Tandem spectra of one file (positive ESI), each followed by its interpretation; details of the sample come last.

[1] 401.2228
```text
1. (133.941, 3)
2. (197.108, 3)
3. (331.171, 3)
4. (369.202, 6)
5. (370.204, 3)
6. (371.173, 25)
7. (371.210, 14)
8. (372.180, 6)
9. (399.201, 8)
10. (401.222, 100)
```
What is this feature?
Mass differences fit CH2O to 371.210. RT = 312 s

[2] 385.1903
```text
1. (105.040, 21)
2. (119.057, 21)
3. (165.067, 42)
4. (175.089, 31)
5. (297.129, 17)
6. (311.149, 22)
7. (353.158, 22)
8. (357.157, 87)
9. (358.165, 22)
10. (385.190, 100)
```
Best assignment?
No confident match or formula. RT = 313 s

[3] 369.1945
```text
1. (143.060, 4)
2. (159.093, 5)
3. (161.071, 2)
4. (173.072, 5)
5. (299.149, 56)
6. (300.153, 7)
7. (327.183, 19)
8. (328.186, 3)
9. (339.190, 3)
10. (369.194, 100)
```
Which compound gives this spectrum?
Mass differences fit C2H2O to 327.183. Low-mass fragments fit 143.060 C9H7N2+. RT = 326 s

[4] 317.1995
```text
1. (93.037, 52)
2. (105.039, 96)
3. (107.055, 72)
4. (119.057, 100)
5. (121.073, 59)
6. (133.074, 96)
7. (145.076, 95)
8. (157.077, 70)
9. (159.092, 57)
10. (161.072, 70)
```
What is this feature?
Low-mass fragments fit 159.092 C10H11N2+, 145.076 C9H9N2+. Often a marker: 159.092 (tryptophan immonium); isomers are possible. RT = 321 s

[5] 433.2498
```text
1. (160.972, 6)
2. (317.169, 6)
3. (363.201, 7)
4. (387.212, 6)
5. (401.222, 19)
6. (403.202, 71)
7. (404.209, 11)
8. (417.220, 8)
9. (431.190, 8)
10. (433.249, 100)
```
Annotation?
Ion formula probably C27H33N2O3+. RT = 324 s.
Peak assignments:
401.222: C26H29N2O2+ (CH4O lost)
403.202: C25H27N2O3+ (C2H6 lost)
404.209: C25H28N2O3+•
433.249: precursor
Chance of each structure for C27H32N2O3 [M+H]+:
COc1cc(-c2cncc(-c3ccc(C4CCN(C)CC4)cc3)c2C)cc(OC)c1OC, p=46%
not listed, p=54%

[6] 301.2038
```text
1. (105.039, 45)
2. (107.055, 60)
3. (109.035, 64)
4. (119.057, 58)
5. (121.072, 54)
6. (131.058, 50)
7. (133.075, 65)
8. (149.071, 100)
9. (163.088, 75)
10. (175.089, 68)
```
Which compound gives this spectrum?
No annotation. RT = 328 s

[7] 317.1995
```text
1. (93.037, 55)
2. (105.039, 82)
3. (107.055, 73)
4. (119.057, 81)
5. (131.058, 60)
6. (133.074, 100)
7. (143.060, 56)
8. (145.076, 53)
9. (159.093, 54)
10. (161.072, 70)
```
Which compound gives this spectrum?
Low-mass fragments fit 145.076 C9H9N2+. RT = 316 s

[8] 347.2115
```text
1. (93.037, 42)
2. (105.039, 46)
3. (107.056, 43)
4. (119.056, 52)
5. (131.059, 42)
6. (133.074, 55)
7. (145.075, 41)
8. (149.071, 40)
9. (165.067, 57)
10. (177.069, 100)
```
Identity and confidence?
Low-mass fragments fit 145.075 C9H9N2+. RT = 316 s

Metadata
Instrument: maXis
Study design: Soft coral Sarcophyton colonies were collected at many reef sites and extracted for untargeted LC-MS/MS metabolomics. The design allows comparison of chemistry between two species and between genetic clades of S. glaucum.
Sample: extract: dichloromethane-methanol (1:1); run type: standard; method: C18 reverse phase, ESI positive, maXis
Project: Sarcophyton coral samples from Palau
Tags: coral
Accession: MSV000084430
